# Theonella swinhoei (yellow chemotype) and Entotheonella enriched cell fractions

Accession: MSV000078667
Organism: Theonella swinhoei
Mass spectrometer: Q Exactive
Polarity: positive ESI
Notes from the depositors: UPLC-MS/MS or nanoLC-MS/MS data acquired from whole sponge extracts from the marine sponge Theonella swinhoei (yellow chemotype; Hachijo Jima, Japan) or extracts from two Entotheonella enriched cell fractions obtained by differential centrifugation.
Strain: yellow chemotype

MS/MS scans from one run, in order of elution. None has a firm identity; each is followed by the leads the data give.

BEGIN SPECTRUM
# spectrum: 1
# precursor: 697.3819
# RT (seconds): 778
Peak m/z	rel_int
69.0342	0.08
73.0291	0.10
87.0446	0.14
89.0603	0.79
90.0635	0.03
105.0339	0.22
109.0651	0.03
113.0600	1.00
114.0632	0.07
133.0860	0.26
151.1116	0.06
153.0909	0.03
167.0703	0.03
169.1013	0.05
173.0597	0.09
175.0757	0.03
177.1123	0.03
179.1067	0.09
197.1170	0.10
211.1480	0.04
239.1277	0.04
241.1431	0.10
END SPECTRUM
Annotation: Small ions: 89.0603 C4H9O2+, 87.0446 C4H7O2+, 73.0291 C3H5O2+. Candidate ion formulas, none certain: C36H57O13+ (score 0.14, explains 94%).

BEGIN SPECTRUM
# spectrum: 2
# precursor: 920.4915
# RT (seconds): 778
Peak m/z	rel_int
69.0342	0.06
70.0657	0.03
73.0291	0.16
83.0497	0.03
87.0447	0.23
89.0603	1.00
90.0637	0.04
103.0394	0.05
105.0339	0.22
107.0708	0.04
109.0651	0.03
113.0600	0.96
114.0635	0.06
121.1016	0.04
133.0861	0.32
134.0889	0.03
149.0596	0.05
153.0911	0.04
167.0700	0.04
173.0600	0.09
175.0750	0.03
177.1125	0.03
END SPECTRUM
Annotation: Small ions: 103.0394 C4H7O3+, 89.0603 C4H9O2+, 87.0447 C4H7O2+, 73.0291 C3H5O2+.

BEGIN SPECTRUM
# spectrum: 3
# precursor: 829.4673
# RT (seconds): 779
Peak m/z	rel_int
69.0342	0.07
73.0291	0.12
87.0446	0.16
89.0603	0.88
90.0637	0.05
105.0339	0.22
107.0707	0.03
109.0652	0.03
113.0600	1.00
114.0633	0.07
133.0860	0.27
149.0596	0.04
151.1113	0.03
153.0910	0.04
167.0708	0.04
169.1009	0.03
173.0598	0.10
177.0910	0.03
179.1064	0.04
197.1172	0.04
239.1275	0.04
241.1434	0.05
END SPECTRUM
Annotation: Small ions: 89.0603 C4H9O2+, 87.0446 C4H7O2+, 73.0291 C3H5O2+.

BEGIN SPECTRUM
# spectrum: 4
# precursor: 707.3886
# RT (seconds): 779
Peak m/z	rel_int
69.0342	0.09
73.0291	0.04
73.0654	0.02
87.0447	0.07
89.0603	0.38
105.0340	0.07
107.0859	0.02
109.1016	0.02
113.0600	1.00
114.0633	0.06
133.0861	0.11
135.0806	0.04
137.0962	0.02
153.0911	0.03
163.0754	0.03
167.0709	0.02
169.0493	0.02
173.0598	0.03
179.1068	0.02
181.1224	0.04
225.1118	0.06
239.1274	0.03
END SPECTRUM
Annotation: Small ions: 89.0603 C4H9O2+, 87.0447 C4H7O2+. Candidate ion formulas, none certain: C34H59O15+ (score 0.14, explains 95%).

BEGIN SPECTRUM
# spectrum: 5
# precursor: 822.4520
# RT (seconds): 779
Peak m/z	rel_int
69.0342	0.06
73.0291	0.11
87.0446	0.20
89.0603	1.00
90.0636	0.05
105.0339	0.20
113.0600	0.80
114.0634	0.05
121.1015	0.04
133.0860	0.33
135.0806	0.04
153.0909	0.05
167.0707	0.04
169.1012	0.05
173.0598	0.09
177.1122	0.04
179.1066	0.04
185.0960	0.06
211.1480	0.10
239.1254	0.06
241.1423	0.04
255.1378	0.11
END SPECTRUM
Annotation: Small ions: 89.0603 C4H9O2+, 87.0446 C4H7O2+, 73.0291 C3H5O2+.

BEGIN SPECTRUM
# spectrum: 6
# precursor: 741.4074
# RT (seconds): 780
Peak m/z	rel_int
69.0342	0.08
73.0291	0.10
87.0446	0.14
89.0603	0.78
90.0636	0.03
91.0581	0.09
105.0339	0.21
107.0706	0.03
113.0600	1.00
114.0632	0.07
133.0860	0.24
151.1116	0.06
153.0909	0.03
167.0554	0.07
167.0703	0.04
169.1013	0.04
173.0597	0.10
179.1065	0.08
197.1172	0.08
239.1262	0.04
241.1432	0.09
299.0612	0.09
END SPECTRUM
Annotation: Small ions: 89.0603 C4H9O2+, 87.0446 C4H7O2+, 73.0291 C3H5O2+. Candidate ion formulas, none certain: C38H61O14+ (score 0.19, explains 92%).

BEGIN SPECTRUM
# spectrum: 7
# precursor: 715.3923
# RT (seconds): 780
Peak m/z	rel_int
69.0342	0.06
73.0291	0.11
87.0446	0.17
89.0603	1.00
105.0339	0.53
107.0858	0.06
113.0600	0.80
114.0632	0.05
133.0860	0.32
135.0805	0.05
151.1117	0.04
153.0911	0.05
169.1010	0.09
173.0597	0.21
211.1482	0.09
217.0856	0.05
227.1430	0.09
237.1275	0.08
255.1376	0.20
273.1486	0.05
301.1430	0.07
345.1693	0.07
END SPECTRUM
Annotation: Small ions: 89.0603 C4H9O2+, 87.0446 C4H7O2+, 73.0291 C3H5O2+. Candidate ion formulas, none certain: C36H59O14+ (score 0.13, explains 97%).

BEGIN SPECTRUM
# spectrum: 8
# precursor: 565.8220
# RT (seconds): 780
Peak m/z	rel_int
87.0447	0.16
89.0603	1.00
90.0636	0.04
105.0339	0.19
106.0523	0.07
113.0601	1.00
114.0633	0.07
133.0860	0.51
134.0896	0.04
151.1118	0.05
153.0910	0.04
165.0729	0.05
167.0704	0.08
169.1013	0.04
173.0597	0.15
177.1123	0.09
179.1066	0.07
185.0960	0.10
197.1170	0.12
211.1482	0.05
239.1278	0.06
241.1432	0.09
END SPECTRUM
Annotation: Small ions: 89.0603 C4H9O2+, 87.0447 C4H7O2+.

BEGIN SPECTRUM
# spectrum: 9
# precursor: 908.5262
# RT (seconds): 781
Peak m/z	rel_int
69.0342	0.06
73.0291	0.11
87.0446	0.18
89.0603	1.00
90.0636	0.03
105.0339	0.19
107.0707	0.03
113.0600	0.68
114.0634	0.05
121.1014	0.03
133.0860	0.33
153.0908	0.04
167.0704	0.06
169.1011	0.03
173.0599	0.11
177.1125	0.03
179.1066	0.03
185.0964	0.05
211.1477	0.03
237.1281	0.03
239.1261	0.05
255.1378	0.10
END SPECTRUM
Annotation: Small ions: 89.0603 C4H9O2+, 87.0446 C4H7O2+, 73.0291 C3H5O2+.

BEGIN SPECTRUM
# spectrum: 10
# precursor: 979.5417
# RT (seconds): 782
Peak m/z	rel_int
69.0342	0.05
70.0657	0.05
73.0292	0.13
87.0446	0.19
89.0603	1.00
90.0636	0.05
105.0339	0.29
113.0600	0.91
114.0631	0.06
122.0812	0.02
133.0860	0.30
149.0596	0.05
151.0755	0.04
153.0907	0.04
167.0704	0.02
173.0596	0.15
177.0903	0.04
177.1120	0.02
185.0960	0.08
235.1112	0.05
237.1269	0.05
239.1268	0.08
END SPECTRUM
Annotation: Small ions: 89.0603 C4H9O2+, 87.0446 C4H7O2+, 73.0292 C3H5O2+, 70.0657 C4H8N+.

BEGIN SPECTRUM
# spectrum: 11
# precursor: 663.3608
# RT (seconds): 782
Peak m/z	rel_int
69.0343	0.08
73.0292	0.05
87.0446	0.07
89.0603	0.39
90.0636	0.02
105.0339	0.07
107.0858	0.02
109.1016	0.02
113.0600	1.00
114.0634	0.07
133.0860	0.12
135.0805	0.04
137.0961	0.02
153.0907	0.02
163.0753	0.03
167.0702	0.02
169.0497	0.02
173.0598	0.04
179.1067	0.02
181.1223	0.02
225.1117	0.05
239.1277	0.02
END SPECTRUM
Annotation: Small ions: 89.0603 C4H9O2+, 87.0446 C4H7O2+, 73.0292 C3H5O2+. Candidate ion formulas, none certain: C32H55O14+ (score 0.18, explains 92%).

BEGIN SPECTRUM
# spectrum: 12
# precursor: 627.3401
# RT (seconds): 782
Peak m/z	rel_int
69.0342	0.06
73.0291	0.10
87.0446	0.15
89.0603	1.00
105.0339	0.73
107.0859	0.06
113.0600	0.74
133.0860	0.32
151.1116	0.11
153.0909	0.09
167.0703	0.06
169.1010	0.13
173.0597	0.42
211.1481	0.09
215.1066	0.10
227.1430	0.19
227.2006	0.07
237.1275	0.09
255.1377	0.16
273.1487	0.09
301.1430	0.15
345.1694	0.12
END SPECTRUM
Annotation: Small ions: 89.0603 C4H9O2+, 87.0446 C4H7O2+, 73.0291 C3H5O2+. Candidate ion formulas, none certain: C32H51O12+ (score 0.09, explains 100%).

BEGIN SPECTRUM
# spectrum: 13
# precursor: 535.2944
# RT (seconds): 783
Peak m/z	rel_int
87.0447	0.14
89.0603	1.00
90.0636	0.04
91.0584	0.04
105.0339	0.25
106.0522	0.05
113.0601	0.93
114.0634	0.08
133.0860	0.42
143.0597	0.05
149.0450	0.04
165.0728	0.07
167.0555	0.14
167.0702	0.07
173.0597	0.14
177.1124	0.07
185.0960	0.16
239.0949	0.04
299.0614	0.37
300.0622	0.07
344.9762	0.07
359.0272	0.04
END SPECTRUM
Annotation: Ion formula probably C24H49NaO9P+. This spectrum alone may not be enough to confirm it.
Assigned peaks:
  m/z 87.0447 C4H7O2+
  m/z 89.0603 C4H9O2+
  m/z 105.0339 C7H5O+
  m/z 113.0601 C6H9O2+
  m/z 167.0555 C5H11O6+
  m/z 177.1124 C8H17O4+

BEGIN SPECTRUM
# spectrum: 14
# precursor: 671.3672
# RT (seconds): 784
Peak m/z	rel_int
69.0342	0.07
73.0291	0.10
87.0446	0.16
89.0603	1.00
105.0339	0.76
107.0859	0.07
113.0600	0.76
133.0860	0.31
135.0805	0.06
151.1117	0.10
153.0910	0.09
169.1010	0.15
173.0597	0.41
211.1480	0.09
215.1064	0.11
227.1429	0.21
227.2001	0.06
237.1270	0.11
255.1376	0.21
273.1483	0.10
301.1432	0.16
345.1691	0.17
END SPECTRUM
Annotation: Small ions: 89.0603 C4H9O2+, 87.0446 C4H7O2+, 73.0291 C3H5O2+. Candidate ion formulas, none certain: C34H55O13+ (score 0.11, explains 100%).

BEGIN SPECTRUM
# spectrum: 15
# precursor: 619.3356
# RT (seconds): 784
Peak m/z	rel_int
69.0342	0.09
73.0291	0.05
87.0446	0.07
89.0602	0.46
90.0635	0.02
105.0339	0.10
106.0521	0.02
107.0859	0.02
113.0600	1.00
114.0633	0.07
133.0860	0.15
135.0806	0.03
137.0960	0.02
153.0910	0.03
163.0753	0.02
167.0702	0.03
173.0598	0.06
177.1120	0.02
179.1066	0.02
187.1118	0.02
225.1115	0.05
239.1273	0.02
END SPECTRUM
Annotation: Small ions: 89.0602 C4H9O2+, 87.0446 C4H7O2+, 73.0291 C3H5O2+. Candidate ion formulas, none certain: C30H51O13+ (score 0.16, explains 90%).
